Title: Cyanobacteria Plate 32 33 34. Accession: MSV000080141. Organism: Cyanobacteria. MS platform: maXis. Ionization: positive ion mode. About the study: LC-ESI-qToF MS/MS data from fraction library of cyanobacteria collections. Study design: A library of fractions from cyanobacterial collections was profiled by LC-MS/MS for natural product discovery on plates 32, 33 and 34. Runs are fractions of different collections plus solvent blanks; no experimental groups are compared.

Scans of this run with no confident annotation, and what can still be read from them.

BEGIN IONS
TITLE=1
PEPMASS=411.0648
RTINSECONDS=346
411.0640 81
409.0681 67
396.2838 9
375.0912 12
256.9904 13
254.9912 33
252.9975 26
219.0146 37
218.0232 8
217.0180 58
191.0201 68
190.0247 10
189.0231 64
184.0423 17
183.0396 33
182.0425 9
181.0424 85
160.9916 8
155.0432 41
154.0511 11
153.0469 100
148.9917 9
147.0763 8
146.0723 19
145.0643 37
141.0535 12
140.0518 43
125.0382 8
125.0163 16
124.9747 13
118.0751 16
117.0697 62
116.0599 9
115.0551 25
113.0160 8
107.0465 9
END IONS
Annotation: Small ions: 117.0697 C9H9+, 115.0551 C9H7+. Formula candidates: C20H15N2O6S+ (87% of fragment height). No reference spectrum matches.

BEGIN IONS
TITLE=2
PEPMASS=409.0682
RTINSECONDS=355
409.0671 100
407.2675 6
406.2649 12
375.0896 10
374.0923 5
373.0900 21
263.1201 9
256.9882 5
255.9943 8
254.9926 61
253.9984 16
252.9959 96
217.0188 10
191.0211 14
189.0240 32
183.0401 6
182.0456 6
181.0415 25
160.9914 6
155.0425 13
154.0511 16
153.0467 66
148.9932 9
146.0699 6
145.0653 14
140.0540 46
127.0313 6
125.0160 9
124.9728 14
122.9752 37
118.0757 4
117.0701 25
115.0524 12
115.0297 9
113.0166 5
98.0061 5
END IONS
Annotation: Losses from the precursor: HCl to 373.0900. Tentatively Herbamide B, CC(=CC=CCC(C)C(Cl)(Cl)Cl)C(=O)NC(c1nccs1)C(C)C or a related isomer (C17H23Cl3N2OS, [M+H]+). Estimated probability 0.51.
Candidates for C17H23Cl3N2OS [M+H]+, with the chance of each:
  0.21 Herbamide B, CC(=CC=CCC(C)C(Cl)(Cl)Cl)C(=O)NC(c1nccs1)C(C)C
  0.79 none of these

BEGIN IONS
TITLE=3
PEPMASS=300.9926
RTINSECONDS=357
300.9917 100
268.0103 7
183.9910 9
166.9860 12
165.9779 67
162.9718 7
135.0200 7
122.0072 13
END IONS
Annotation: Formula candidates: C10H6FN2O6S+ (90% of fragment height). Top candidate: [M+H]+ of C10H5FN2O6S. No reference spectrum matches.

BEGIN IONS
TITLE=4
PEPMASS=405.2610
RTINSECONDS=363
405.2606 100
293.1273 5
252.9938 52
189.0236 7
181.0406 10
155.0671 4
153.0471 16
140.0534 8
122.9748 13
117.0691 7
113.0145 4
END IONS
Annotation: Best ion formula, uncertain: C22H38NaO5+. A better scan would help confirm this.

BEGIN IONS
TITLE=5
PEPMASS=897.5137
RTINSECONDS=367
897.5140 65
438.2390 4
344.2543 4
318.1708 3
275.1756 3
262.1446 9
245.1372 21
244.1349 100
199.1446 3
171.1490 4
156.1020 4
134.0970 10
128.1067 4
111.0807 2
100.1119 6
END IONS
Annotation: Small ions: 134.0970 C9H12N+, 100.1119 C6H14N+. No confident formula. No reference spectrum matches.

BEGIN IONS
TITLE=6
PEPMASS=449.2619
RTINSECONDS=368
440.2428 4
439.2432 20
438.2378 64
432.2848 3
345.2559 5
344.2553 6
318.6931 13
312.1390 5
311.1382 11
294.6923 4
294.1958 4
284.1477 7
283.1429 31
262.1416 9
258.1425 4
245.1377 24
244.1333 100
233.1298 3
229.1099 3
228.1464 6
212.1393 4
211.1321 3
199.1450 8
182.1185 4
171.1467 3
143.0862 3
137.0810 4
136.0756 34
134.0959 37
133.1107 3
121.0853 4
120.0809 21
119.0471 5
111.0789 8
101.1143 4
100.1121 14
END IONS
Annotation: Small ions: 134.0959 C9H12N+, 120.0809 C8H10N+, 100.1121 C6H14N+. No confident formula. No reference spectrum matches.

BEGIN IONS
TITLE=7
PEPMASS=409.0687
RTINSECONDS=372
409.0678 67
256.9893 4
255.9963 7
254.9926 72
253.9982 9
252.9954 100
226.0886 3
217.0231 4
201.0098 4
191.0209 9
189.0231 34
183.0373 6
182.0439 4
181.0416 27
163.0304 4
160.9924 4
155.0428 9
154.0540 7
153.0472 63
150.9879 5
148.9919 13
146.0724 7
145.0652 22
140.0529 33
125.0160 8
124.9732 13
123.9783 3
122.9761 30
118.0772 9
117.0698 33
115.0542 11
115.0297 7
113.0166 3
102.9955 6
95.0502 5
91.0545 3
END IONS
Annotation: Tentatively Herbamide B, CC(=CC=CCC(C)C(Cl)(Cl)Cl)C(=O)NC(c1nccs1)C(C)C or a related isomer (C17H23Cl3N2OS, [M+H]+). Estimated probability 0.51.
Candidates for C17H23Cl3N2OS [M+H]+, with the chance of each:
  0.21 Herbamide B, CC(=CC=CCC(C)C(Cl)(Cl)Cl)C(=O)NC(c1nccs1)C(C)C
  0.79 none of these

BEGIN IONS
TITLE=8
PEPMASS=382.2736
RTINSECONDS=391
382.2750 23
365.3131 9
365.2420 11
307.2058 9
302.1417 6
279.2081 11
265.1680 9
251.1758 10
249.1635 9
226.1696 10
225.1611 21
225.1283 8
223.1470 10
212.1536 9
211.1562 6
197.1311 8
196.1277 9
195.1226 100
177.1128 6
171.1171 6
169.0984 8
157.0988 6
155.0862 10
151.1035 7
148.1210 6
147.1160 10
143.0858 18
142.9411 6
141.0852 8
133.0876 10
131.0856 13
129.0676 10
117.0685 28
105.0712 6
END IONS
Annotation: Small ions: 171.1171 C13H15+, 155.0862 C12H11+, 147.1160 C11H15+, 143.0858 C11H11+, 131.0856 C10H11+. Formula candidates: C18H41NO5P+ (64% of fragment height). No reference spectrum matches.

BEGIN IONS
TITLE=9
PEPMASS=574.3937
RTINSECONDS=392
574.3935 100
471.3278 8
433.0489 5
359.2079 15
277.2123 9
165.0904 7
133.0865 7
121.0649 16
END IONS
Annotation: Best ion formula, uncertain: C30H56NO9+. Estimated probability 0.54.
Candidates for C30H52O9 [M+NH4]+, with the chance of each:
  0.18 CCCCCCCCc1ccc(OCCOCCOCCOCCOCCOCCOCCC(=O)OC)cc1
  0.82 none of these

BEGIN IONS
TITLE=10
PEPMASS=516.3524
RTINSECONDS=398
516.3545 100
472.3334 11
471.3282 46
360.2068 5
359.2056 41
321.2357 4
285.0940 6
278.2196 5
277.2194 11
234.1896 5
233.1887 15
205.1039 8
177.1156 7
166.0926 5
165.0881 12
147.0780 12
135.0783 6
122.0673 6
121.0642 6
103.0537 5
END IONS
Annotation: Losses from the precursor: CH3NO to 471.3282. Small ions: 103.0537 C8H7+. No confident formula. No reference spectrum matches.

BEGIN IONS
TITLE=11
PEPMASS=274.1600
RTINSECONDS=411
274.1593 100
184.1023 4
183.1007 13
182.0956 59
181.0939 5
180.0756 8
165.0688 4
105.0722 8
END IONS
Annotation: Formula candidates: C20H20N+ (42% of fragment height). Top candidate: [M+H]+ of C20H19N. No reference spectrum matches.

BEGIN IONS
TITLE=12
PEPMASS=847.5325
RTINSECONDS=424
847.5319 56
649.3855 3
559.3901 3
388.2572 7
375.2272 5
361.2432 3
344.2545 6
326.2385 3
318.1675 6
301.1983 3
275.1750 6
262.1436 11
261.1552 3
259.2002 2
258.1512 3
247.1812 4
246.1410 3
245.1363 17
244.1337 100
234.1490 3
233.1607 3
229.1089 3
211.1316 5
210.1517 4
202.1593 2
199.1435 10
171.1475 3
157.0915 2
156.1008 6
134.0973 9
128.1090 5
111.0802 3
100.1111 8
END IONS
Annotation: Small ions: 134.0973 C9H12N+, 100.1111 C6H14N+. No confident formula. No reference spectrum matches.

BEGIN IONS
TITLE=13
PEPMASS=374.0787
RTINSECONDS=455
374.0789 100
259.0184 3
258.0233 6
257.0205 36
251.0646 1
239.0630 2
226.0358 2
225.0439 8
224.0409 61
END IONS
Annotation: Likely formula C21H15N3S2 ([M+H]+, ion C21H16N3S2+). Estimated probability 0.79.

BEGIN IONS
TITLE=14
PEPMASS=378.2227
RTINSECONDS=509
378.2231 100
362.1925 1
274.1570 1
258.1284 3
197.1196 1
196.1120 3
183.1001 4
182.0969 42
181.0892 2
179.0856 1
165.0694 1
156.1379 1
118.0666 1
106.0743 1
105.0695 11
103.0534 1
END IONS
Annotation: [M+H]+ of C28H27N; best candidate, uncertain: 4-(1-phenylethyl)-N-[4-(1-phenylethyl)phenyl]aniline, CC(c1ccccc1)c1ccc(Nc2ccc(C(C)c3ccccc3)cc2)cc1. Likely class: Benzene and substituted derivatives. Estimated probability 0.67.
Candidates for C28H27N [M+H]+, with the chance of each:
  0.67 4-(1-phenylethyl)-N-[4-(1-phenylethyl)phenyl]aniline, CC(c1ccccc1)c1ccc(Nc2ccc(C(C)c3ccccc3)cc2)cc1
  0.33 none of these

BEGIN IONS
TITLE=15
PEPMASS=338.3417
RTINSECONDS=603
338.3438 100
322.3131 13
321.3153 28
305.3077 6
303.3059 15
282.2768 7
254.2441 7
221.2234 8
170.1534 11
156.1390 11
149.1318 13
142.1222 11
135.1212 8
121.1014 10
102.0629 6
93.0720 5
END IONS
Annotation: Losses from the precursor: NH3 to 321.3153. Likely the lipid FA 22:1 amide (C22H43NO, [M+H]+). Estimated probability 0.74.

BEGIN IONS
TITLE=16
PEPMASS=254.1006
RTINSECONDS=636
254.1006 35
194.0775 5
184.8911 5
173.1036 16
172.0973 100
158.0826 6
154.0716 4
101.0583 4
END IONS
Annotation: Likely formula C10H17NO5 ([M+Na]+, ion C10H17NNaO5+). Estimated probability 0.90.
Candidates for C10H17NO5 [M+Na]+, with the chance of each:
  0.42 2-[acetyl(2-acetyloxyethyl)amino]ethyl acetate, CC(=O)OCCN(CCOC(C)=O)C(C)=O
  0.04 (2-acetamido-3-acetyloxybutyl) acetate, CC(=O)NC(COC(C)=O)C(C)OC(C)=O
  0.03 CC(=O)OCC(COC(C)=O)N(C)C(C)=O (in silico)
  0.51 none of these
